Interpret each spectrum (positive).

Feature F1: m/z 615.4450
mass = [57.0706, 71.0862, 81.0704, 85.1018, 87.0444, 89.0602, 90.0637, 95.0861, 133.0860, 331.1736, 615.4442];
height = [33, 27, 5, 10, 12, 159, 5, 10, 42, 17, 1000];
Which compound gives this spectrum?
Fragments with one fitting formula: 133.0860 C6H13O3+, 95.0861 C7H11+, 89.0602 C4H9O2+, 87.0444 C4H7O2+, 85.1018 C6H13+, 71.0862 C5H11+. Often a marker: 133.0860 (polyethylene glycol unit), 89.0602 (polyethylene glycol unit); isomers are possible. Formula: undetermined. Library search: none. It comes off at 509 s.

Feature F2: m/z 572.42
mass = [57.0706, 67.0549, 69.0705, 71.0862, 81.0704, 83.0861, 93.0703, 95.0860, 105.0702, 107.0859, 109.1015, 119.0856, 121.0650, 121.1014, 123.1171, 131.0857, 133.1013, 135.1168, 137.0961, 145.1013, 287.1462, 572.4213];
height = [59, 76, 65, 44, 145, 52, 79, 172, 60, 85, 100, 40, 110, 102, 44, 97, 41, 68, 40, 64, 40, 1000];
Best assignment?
Fragments with one fitting formula: 145.1013 C11H13+, 137.0961 C9H13O+, 135.1168 C10H15+, 133.1013 C10H13+, 131.0857 C10H11+, 123.1171 C9H15+, 121.1014 C9H13+, 121.0650 C8H9O+, 119.0856 C9H11+, 109.1015 C8H13+, 107.0859 C8H11+, 105.0702 C8H9+, 95.0860 C7H11+, 93.0703 C7H9+, 83.0861 C6H11+, 81.0704 C6H9+, 71.0862 C5H11+, 69.0705 C5H9+, 67.0549 C5H7+. Formula: undetermined. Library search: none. It comes off at 500 s.

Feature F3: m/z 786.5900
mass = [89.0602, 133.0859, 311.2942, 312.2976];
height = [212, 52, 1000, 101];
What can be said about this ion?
Fragments with one fitting formula: 133.0859 C6H13O3+, 89.0602 C4H9O2+. Often a marker: 89.0602 (polyethylene glycol unit); isomers are possible. Formula: undetermined. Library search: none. It comes off at 496 s.

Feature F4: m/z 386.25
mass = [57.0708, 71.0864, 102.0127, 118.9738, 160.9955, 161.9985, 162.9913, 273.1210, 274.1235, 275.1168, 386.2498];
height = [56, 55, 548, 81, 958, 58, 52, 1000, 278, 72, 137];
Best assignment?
Ion formula probably C19H37N4S2+. The selected precursor is its M+1 isotope peak. (p = 0.69). It comes off at 507 s.

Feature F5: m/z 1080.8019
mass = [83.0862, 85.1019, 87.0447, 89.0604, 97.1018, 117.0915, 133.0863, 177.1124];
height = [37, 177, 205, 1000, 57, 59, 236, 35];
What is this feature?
Fragments with one fitting formula: 133.0863 C6H13O3+, 117.0915 C6H13O2+, 97.1018 C7H13+, 89.0604 C4H9O2+, 87.0447 C4H7O2+, 85.1019 C6H13+. Often a marker: 133.0863 (polyethylene glycol unit), 89.0604 (polyethylene glycol unit); isomers are possible. Formula: undetermined. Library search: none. It comes off at 512 s.

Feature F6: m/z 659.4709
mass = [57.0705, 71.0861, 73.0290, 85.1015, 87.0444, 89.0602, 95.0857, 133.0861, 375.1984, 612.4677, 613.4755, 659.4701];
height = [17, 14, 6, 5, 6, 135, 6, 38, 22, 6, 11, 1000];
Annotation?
Fragments with one fitting formula: 133.0861 C6H13O3+, 89.0602 C4H9O2+, 71.0861 C5H11+, 57.0705 C4H9+. Often a marker: 133.0861 (polyethylene glycol unit), 89.0602 (polyethylene glycol unit); isomers are possible. Formula: undetermined. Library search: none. It comes off at 508 s.

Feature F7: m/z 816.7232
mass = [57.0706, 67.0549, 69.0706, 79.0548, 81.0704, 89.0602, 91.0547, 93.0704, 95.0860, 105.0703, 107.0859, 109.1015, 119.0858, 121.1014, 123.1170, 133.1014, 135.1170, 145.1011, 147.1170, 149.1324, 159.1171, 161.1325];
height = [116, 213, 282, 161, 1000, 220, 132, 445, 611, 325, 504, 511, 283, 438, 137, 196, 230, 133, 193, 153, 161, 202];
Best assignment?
Fragments with one fitting formula: 161.1325 C12H17+, 159.1171 C12H15+, 149.1324 C11H17+, 147.1170 C11H15+, 145.1011 C11H13+, 135.1170 C10H15+, 133.1014 C10H13+, 123.1170 C9H15+, 121.1014 C9H13+, 119.0858 C9H11+, 109.1015 C8H13+, 107.0859 C8H11+, 105.0703 C8H9+, 95.0860 C7H11+, 93.0704 C7H9+, 91.0547 C7H7+, 89.0602 C4H9O2+, 81.0704 C6H9+, 79.0548 C6H7+, 69.0706 C5H9+, 67.0549 C5H7+, 57.0706 C4H9+. Often a marker: 89.0602 (polyethylene glycol unit); isomers are possible. Formula: undetermined. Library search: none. It comes off at 503 s.

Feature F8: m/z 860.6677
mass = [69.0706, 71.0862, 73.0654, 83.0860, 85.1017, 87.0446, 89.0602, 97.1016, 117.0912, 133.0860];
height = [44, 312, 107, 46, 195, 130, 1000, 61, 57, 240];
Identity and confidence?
Fragments with one fitting formula: 133.0860 C6H13O3+, 117.0912 C6H13O2+, 97.1016 C7H13+, 89.0602 C4H9O2+, 87.0446 C4H7O2+, 85.1017 C6H13+, 73.0654 C4H9O+, 71.0862 C5H11+. Often a marker: 133.0860 (polyethylene glycol unit), 89.0602 (polyethylene glycol unit); isomers are possible. Formula: undetermined. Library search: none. It comes off at 515 s.

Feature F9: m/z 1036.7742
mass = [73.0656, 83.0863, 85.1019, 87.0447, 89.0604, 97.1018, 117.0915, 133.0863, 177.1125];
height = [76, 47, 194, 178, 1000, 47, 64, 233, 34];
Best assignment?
Fragments with one fitting formula: 133.0863 C6H13O3+, 117.0915 C6H13O2+, 89.0604 C4H9O2+, 87.0447 C4H7O2+, 85.1019 C6H13+. Often a marker: 133.0863 (polyethylene glycol unit), 89.0604 (polyethylene glycol unit); isomers are possible. Formula: undetermined. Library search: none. It comes off at 513 s.

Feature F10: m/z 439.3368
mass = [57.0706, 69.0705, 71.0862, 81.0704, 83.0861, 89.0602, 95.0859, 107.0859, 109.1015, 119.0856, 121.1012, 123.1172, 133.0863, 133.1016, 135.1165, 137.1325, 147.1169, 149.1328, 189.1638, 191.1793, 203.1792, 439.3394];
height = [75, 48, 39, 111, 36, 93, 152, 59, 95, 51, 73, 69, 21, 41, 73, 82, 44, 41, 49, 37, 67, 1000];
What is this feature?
Fragments with one fitting formula: 149.1328 C11H17+, 147.1169 C11H15+, 137.1325 C10H17+, 135.1165 C10H15+, 133.1016 C10H13+, 133.0863 C6H13O3+, 123.1172 C9H15+, 121.1012 C9H13+, 119.0856 C9H11+, 109.1015 C8H13+, 107.0859 C8H11+, 95.0859 C7H11+, 89.0602 C4H9O2+, 83.0861 C6H11+, 81.0704 C6H9+, 71.0862 C5H11+, 69.0705 C5H9+, 57.0706 C4H9+. Often a marker: 89.0602 (polyethylene glycol unit); isomers are possible. Formula: undetermined. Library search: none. It comes off at 504 s.

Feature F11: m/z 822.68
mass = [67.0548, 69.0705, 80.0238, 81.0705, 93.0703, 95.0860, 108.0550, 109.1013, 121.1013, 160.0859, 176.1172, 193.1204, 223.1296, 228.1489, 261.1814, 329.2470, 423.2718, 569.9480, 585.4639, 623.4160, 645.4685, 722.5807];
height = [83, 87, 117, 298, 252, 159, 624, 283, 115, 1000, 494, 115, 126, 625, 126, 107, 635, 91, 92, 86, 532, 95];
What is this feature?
Fragments with one fitting formula: 121.1013 C9H13+, 109.1013 C8H13+, 95.0860 C7H11+, 93.0703 C7H9+, 81.0705 C6H9+, 69.0705 C5H9+, 67.0548 C5H7+. Formula: undetermined. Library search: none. It comes off at 503 s.

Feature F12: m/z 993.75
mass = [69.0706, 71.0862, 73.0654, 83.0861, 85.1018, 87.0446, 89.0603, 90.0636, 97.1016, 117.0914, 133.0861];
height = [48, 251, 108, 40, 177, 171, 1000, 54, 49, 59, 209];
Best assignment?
Ion C50H106NO17+, likely [M+NH4]+ of C50H102O17; structure open. The selected precursor is its M+1 isotope peak. (p = 0.86). It comes off at 514 s.

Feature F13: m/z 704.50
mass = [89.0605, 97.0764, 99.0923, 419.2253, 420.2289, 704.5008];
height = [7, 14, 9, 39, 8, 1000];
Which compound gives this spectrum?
Fragments with one fitting formula: 99.0923 C5H11N2+, 97.0764 C5H9N2+. Formula: undetermined. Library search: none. It comes off at 498 s.

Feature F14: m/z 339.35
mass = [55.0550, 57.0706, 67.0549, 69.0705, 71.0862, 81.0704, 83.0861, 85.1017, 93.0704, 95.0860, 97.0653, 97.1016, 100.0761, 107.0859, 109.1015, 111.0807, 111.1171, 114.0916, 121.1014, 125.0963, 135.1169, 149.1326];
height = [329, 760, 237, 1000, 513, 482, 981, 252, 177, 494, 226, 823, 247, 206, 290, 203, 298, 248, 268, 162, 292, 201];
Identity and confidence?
Fragments with one fitting formula: 135.1169 C10H15+, 125.0963 C8H13O+, 121.1014 C9H13+, 114.0916 C6H12NO+, 111.1171 C8H15+, 111.0807 C7H11O+, 109.1015 C8H13+, 107.0859 C8H11+, 100.0761 C5H10NO+, 97.1016 C7H13+, 97.0653 C6H9O+, 95.0860 C7H11+, 93.0704 C7H9+, 85.1017 C6H13+, 83.0861 C6H11+, 81.0704 C6H9+, 71.0862 C5H11+, 69.0705 C5H9+, 67.0549 C5H7+. Formula: undetermined. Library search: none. It comes off at 503 s.

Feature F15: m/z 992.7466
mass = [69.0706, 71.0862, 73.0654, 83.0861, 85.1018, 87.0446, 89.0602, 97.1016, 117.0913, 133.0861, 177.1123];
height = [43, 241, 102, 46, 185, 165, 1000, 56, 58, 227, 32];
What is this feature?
Fragments with one fitting formula: 133.0861 C6H13O3+, 117.0913 C6H13O2+, 97.1016 C7H13+, 89.0602 C4H9O2+, 87.0446 C4H7O2+, 85.1018 C6H13+, 73.0654 C4H9O+, 71.0862 C5H11+. Often a marker: 133.0861 (polyethylene glycol unit), 89.0602 (polyethylene glycol unit); isomers are possible. Formula: undetermined. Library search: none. It comes off at 513 s.

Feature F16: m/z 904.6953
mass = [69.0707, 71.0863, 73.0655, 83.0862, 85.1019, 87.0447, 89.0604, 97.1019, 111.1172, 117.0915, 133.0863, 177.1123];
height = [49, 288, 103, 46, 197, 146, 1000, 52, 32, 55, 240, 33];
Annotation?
Fragments with one fitting formula: 133.0863 C6H13O3+, 117.0915 C6H13O2+, 97.1019 C7H13+, 89.0604 C4H9O2+, 87.0447 C4H7O2+, 85.1019 C6H13+. Often a marker: 133.0863 (polyethylene glycol unit), 89.0604 (polyethylene glycol unit); isomers are possible. Formula: undetermined. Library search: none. It comes off at 514 s.

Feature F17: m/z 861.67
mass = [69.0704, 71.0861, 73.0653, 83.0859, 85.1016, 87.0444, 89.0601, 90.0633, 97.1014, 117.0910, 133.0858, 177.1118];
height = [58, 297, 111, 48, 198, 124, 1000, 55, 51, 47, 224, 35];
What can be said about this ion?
Ion C44H94NO14+, likely [M+NH4]+ of C44H90O14; structure open. The selected precursor is its M+1 isotope peak. (p = 0.81). It comes off at 516 s.

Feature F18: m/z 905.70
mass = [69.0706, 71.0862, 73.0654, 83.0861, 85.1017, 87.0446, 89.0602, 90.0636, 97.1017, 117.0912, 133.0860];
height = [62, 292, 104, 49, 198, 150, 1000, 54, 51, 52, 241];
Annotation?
Ion C46H98NO15+, likely [M+NH4]+ of C46H94O15; structure open. Likely class: Organooxygen compounds. The selected precursor is its M+1 isotope peak. (p = 0.82). It comes off at 515 s.

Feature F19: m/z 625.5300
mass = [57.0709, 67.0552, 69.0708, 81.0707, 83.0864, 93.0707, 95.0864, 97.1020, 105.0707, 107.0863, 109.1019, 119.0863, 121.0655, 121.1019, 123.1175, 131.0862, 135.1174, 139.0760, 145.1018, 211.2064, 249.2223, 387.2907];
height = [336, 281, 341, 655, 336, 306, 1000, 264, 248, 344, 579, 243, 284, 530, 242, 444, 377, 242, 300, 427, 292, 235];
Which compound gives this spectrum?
Fragments with one fitting formula: 145.1018 C11H13+, 139.0760 C8H11O2+, 135.1174 C10H15+, 131.0862 C10H11+, 123.1175 C9H15+, 121.1019 C9H13+, 121.0655 C8H9O+, 119.0863 C9H11+, 109.1019 C8H13+, 107.0863 C8H11+, 105.0707 C8H9+. Formula: undetermined. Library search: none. It comes off at 498 s.

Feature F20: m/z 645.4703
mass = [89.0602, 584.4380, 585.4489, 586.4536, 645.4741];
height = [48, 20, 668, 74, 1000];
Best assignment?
Fragments with one fitting formula: 89.0602 C4H9O2+. Formula: undetermined. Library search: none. It comes off at 509 s.

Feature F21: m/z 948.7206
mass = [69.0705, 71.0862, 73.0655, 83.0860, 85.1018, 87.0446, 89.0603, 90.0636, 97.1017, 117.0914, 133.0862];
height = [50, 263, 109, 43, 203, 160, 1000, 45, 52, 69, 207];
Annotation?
Fragments with one fitting formula: 133.0862 C6H13O3+, 117.0914 C6H13O2+, 97.1017 C7H13+, 89.0603 C4H9O2+, 87.0446 C4H7O2+, 85.1018 C6H13+, 73.0655 C4H9O+, 71.0862 C5H11+, 69.0705 C5H9+. Often a marker: 133.0862 (polyethylene glycol unit), 89.0603 (polyethylene glycol unit); isomers are possible. Formula: undetermined. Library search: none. It comes off at 514 s.

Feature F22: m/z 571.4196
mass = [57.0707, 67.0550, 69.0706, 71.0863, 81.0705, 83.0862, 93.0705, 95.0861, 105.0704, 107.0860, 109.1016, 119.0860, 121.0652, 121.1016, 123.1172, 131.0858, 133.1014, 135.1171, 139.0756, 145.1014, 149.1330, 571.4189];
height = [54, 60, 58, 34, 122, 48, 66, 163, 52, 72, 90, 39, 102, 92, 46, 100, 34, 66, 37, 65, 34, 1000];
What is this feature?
Fragments with one fitting formula: 149.1330 C11H17+, 145.1014 C11H13+, 135.1171 C10H15+, 133.1014 C10H13+, 131.0858 C10H11+, 123.1172 C9H15+, 121.1016 C9H13+, 121.0652 C8H9O+, 119.0860 C9H11+, 109.1016 C8H13+, 107.0860 C8H11+, 105.0704 C8H9+, 95.0861 C7H11+, 93.0705 C7H9+, 83.0862 C6H11+, 81.0705 C6H9+. Formula: undetermined. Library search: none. It comes off at 499 s.

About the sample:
Source: Euphorbiaceae
MS platform: Q-Exactive Plus
Preparation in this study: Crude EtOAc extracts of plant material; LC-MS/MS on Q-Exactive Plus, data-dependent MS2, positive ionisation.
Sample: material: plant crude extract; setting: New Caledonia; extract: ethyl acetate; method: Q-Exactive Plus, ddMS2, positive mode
Data set: New Caledonian Euphorbiaceae part2
Accession: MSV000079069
